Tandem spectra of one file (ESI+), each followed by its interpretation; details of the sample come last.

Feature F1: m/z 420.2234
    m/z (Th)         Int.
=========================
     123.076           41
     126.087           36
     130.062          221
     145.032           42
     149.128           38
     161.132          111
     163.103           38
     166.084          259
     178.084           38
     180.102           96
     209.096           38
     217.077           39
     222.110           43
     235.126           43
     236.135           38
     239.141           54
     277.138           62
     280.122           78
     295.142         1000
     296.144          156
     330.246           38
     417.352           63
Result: Ion formula probably C25H30N3O3+. Estimated probability 0.61. Retention time: 5.4 min.
Fragment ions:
123.076 = C3H11N2O3+
161.132 = C12H17+
166.084 = C9H12NO2+
180.102 = C10H14NO2+
222.110 = C12H16NO3+
239.141 = C17H19O+
295.142 = C18H19N2O2+

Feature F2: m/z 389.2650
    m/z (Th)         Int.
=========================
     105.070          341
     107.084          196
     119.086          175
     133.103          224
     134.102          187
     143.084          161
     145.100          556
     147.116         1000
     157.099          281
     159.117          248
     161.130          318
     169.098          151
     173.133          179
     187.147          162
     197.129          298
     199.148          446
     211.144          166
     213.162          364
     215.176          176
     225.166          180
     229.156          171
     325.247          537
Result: [M+H]+ of C24H36O4; best candidate, uncertain: 3,12-Diketocholanic acid, CC(CCC(=O)O)C1CCC2C3CCC4CC(=O)CCC4(C)C3CC(=O)C12C. Estimated probability 0.65. Retention time: 6.0 min.
Possible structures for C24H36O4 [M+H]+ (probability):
3,12-Diketocholanic acid, CC(CCC(=O)O)C1CCC2C3CCC4CC(=O)CCC4(C)C3CC(=O)C12C (0.65)
7,12-Dioxo-5beta-cholan-24-oic acid, CC(CCC(=O)O)C1CCC2C3C(=O)CC4CCCCC4(C)C3CC(=O)C12C (0.03)
something else (0.32)
Fragment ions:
105.070 = C8H9+
107.084 = C8H11+
119.086 = C9H11+
143.084 = C11H11+
145.100 = C11H13+
147.116 = C11H15+
157.099 = C12H13+
159.117 = C12H15+
173.133 = C13H17+
187.147 = C14H19+
199.148 = C15H19+
213.162 = C16H21+
229.156 = C16H21O+

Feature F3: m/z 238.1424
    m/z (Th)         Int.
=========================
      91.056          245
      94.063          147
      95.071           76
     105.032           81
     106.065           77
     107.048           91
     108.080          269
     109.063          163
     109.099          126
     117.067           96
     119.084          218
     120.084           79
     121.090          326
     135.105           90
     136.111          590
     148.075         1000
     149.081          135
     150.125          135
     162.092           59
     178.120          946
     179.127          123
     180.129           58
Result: Ion C13H20NO3+, likely [M+H]+ of C13H19NO3; structure open. This scan alone may not settle the call. Estimated probability 0.81. Retention time: 5.2 min.
Fragment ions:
105.032 = C7H5O+
106.065 = C7H8N+
107.048 = C7H7O+
108.080 = C7H10N+
109.063 = C7H9O+
119.084 = C9H11+
136.111 = C9H14N+
148.075 = C9H10NO+ loss of C4H10O2
162.092 = C10H12NO+ loss of C3H8O2

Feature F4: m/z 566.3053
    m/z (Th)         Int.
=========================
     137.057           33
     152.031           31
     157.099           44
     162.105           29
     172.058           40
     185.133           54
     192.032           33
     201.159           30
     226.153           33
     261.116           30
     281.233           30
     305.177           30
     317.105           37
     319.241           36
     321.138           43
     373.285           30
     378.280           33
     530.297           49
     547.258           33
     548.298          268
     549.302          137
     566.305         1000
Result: Ion C31H45NNaO7+, likely [M+Na]+ of C31H45NO7; structure open. This scan alone may not settle the call. Estimated probability 0.83. Retention time: 5.7 min.
Possible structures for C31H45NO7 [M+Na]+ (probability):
CC(CCC(=O)Nc1ccc(O)c(C(=O)O)c1)C1CCC2C3C(O)CC4CC(O)CCC4(C)C3CC(O)C12C (in silico) (0.14)
something else (0.86)
Fragment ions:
137.057 = C6H10NaO2+
152.031 = C5H7NNaO3+
185.133 = C14H17+
548.298 = C31H43NNaO6+ loss of H2O
566.305 = C31H45NNaO7+ (precursor)

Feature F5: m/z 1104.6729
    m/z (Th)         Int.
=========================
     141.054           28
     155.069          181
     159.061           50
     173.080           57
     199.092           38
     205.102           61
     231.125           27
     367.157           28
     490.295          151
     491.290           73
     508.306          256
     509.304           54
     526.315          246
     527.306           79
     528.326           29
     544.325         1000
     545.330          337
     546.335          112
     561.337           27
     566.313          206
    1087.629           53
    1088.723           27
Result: Ion formula C62H94N3O14+; adduct and structure open. Another ion of the same compound would help confirm this. Much of the strong signal is not assigned to this ion. Retention time: 5.7 min.

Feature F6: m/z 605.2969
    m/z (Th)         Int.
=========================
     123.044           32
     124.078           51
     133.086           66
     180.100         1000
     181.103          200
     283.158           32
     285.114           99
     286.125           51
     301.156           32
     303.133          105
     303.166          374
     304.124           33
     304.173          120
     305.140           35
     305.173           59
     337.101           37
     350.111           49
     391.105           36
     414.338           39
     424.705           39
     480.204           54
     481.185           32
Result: Ion C33H41N4O7+, likely [M+H]+ of C33H40N4O7; structure open. This scan alone may not settle the call. Estimated probability 0.82. Retention time: 4.8 min.
Fragment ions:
180.100 = C10H14NO2+
285.114 = C18H13N4+
286.125 = C13H20NO6+
303.133 = C16H19N2O4+
304.173 = C14H26NO6+
350.111 = C19H16N3O4+

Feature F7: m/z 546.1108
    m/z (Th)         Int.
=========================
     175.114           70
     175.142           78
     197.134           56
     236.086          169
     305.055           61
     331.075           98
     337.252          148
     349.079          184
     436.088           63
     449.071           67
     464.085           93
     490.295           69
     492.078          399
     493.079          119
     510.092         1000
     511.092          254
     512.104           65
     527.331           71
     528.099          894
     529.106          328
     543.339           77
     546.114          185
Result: Ion C27H20N3O10+, likely [M+H]+ of C27H19N3O10; structure open. Estimated probability 0.84. Retention time: 5.6 min.
Possible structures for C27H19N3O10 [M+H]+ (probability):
O=C(O)c1cc(N=C2C=C(Nc3ccc(O)c(C(=O)O)c3)C(=Nc3ccc(O)c(C(=O)O)c3)C=C2O)ccc1O (0.16)
something else (0.84)
Fragment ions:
305.055 = C17H9N2O4+
349.079 = C19H13N2O5+
464.085 = C26H14N3O6+ loss of CH6O4
510.092 = C27H16N3O8+ loss of 2 H2O
528.099 = C27H18N3O9+ loss of H2O
546.114 = C27H20N3O10+ (precursor)

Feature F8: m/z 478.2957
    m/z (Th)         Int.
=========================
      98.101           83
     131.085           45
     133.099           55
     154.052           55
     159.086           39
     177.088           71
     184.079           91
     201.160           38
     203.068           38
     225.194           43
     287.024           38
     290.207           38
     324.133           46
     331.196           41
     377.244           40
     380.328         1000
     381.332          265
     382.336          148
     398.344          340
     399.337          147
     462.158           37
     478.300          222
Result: Ion formula probably C27H44NO4S+. Estimated probability 0.63. Retention time: 4.7 min.
Fragment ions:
131.085 = C10H11+
154.052 = C4H12NO3S+
184.079 = C9H14NOS+
377.244 = C26H33O2+
380.328 = C27H42N+ loss of H2O4S
398.344 = C27H44NO+ loss of SO3
478.300 = C27H44NO4S+ (precursor)

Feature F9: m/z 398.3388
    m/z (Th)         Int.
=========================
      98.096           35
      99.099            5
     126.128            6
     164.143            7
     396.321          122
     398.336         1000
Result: Ion formula C27H44NO+; adduct and structure open. Retention time: 5.1 min.

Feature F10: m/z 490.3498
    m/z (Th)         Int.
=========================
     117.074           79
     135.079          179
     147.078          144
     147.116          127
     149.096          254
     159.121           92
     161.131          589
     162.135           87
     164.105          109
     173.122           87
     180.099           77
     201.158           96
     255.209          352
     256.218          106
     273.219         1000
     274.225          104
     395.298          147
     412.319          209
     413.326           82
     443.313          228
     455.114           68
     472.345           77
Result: Ion C29H48NO5+, likely [M+H]+ of C29H47NO5; structure open. Estimated probability 0.90. Retention time: 4.7 min.
Possible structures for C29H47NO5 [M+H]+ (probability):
CC(=O)OC1CC(CO)CNC12OC1CC3C4CCC5CC(O)CCC5(C)C4CCC3(C)C1C2C (in silico) (0.10)
something else (0.90)
Fragment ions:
135.079 = C9H11O+
147.116 = C11H15+
149.096 = C10H13O+
161.131 = C12H17+
164.105 = C10H14NO+
255.209 = C19H27+
273.219 = C19H29O+
412.319 = C27H42NO2+ loss of C2H6O3
413.326 = C24H45O5+ loss of C5H3N
443.313 = C28H43O4+ loss of CH5NO
472.345 = C29H46NO4+ loss of H2O

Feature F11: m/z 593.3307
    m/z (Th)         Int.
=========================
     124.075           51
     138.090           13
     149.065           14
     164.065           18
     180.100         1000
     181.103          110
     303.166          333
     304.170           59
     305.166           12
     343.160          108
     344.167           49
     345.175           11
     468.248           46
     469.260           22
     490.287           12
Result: [M+H]+ of C33H44N4O6; best candidate, uncertain: Urobilinogen, CCC1=C(C)C(Cc2[nH]c(Cc3[nH]c(CC4NC(=O)C(C)=C4CC)c(C)c3CCC(=O)O)c(CCC(=O)O)c2C)NC1=O. Likely class: Tetrapyrroles and derivatives. Estimated probability 0.69. Retention time: 5.7 min.
Possible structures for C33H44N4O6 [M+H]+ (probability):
Urobilinogen, CCC1=C(C)C(Cc2[nH]c(Cc3[nH]c(CC4NC(=O)C(C)=C4CC)c(C)c3CCC(=O)O)c(CCC(=O)O)c2C)NC1=O (0.69)
CCC1=C(C)C(Cc2[nH]c(Cc3[nH]c(CC4NC(=O)C(CC)=C4C)c(C)c3CCC(=O)O)c(CCC(=O)O)c2C)NC1=O (0.06)
something else (0.25)
Fragment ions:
124.075 = C7H10NO+
180.100 = C10H14NO2+
303.166 = C12H23N4O5+
343.160 = C14H23N4O6+

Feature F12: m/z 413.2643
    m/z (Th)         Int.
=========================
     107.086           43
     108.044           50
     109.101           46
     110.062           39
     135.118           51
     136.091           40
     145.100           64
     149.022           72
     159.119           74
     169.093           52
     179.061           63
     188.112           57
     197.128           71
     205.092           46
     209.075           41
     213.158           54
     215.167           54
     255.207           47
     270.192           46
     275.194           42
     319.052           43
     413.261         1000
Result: Ion formula C24H38NaO4+; adduct and structure open. Another ion of the same compound would help confirm this. Retention time: 6.0 min.

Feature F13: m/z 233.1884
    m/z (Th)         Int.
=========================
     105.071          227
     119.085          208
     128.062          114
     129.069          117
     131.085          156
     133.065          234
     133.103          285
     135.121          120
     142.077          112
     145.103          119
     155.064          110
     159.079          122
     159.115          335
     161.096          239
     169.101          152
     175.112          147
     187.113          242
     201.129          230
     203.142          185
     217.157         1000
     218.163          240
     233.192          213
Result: Ranked ion formulas (unconfirmed): C16H25O+ (55% of fragment height). Under C16H25O+: assigned ions: 217.157 C15H21O+, 203.142 C14H19O+, 175.112 C12H15O+, 161.096 C11H13O+, 159.115 C12H15+, 133.065 C9H9O+, 131.085 C10H11+, 119.085 C9H11+, 105.071 C8H9+. Retention time: 5.2 min.

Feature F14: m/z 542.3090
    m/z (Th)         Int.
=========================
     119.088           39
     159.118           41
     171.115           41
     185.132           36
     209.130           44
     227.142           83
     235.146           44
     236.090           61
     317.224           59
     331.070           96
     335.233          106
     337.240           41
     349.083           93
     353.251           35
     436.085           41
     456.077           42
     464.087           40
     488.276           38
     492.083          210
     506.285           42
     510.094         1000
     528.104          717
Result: Ion formula probably C31H44NO7+. Another ion of the same compound would help confirm this. Much of the strong signal is not assigned to this ion. Retention time: 5.4 min.

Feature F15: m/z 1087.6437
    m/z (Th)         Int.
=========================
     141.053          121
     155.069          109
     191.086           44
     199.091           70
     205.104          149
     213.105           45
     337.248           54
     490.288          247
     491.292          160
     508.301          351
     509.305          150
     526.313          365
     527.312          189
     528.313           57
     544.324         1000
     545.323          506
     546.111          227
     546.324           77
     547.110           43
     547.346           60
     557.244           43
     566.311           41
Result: Ion formula probably C62H91N2O14+. Much of the strong signal is not assigned to this ion. Retention time: 5.7 min.

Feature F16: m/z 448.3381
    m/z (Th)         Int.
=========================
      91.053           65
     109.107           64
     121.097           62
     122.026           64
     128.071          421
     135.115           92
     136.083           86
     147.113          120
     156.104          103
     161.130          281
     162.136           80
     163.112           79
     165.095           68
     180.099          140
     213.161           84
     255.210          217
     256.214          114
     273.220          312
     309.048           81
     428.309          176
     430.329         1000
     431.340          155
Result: Ion formula probably C27H46NO4+. Estimated probability 0.80. Retention time: 4.7 min.
Fragment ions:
91.053 = C7H7+
128.071 = C6H10NO2+
135.115 = C10H15+
163.112 = C11H15O+
213.161 = C16H21+
255.210 = C19H27+
273.220 = C19H29O+
430.329 = C27H44NO3+ loss of H2O

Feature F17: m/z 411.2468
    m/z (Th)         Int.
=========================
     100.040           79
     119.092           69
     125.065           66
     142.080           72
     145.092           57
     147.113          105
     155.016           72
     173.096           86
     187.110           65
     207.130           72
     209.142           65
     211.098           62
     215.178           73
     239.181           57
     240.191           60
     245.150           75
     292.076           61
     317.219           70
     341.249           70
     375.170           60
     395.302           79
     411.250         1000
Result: Ion formula C24H36NaO4+; adduct and structure open. Another ion of the same compound would help confirm this. Retention time: 6.0 min.

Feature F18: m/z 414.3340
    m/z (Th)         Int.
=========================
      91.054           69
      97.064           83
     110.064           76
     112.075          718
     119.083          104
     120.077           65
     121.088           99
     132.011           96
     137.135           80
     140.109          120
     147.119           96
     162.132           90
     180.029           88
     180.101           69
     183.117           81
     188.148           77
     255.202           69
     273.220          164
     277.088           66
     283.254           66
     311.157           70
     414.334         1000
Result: Ion formula probably C27H44NO2+. Likely class: Steroids and steroid derivatives. Estimated probability 0.84. Retention time: 4.8 min.
Possible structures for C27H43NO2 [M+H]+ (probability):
Rubijervine, CC1CCC2C(C)C3C(CC4C5CC=C6CC(O)CCC6(C)C5CC(O)C43C)N2C1 (0.11)
CC(C)CCCC(C)C1CCC2C3CC(=O)C4=CC(=NO)CCC4(C)C3CCC12C (0.05)
Solasodine, CC1CCC2(NC1)OC1CC3C4CC=C5CC(O)CCC5(C)C4CCC3(C)C1C2C (0.05)
CC(CC1CCN(C)C1=O)C1CCC2C3CC=C4CC(O)CCC4(C)C3CCC12C (0.05)
something else (0.74)
Fragment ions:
91.054 = C7H7+
97.064 = C6H9O+
112.075 = C6H10NO+
119.083 = C9H11+
180.101 = C10H14NO2+
183.117 = C14H15+
273.220 = C19H29O+
414.334 = C27H44NO2+ (precursor)

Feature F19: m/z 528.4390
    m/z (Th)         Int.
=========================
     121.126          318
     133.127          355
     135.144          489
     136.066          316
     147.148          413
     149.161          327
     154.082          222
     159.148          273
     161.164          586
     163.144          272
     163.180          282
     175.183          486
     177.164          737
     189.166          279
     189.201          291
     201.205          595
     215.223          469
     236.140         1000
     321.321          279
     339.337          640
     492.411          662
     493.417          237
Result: Fragments with one fitting formula: 161.164 C8H21N2O+, 147.148 C7H19N2O+. Retention time: 5.9 min.

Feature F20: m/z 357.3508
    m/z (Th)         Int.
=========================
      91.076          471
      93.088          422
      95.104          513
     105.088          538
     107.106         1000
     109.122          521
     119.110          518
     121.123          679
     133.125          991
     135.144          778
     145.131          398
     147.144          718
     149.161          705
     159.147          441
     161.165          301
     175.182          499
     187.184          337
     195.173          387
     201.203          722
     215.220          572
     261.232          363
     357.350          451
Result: Fragments with one fitting formula: 161.165 C8H21N2O+, 91.076 C4H11O2+. Retention time: 5.9 min.

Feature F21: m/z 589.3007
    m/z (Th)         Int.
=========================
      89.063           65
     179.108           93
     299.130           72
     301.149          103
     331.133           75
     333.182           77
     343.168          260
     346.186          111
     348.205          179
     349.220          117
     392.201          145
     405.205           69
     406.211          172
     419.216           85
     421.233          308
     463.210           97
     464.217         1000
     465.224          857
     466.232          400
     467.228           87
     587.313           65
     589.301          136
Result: Ion C33H41N4O6+, likely [M+H]+ of C33H40N4O6; structure open. Estimated probability 0.82. Retention time: 4.9 min.
Possible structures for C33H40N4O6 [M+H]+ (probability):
CC=C1C(=CC2=NC(=Cc3[nH]c(CC4NC(=O)C(CC)=C4C)c(C)c3CCC(=O)O)C(CCC(=O)O)=C2C)NC(=O)C1C (in silico) (0.13)
something else (0.87)
Fragment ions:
299.130 = C19H15N4+
301.149 = C12H21N4O5+
331.133 = C22H19O3+
343.168 = C24H23O2+
348.205 = C22H26N3O+
405.205 = C26H29O4+
463.210 = C28H31O6+
465.224 = C28H33O6+
589.301 = C33H41N4O6+ (precursor)

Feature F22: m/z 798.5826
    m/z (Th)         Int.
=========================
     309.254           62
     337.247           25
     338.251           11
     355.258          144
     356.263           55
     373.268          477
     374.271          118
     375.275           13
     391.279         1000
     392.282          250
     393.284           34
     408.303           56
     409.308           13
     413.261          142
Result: Ion formula probably C48H80NO8+. Another ion of the same compound would help confirm this. Much of the strong signal is not assigned to this ion. Retention time: 6.0 min.

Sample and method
Organisms in the study include: Homo sapiens, Bacteria
Acquired on: Orbitrap Fusion
Preparation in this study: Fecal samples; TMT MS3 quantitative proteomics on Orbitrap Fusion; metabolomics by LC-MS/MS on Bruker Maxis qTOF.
Title: UC Severity Multiomics MSV000082094
Keywords: Ulcerative Colitis, Metaproteomics, Quantitative Proteomics
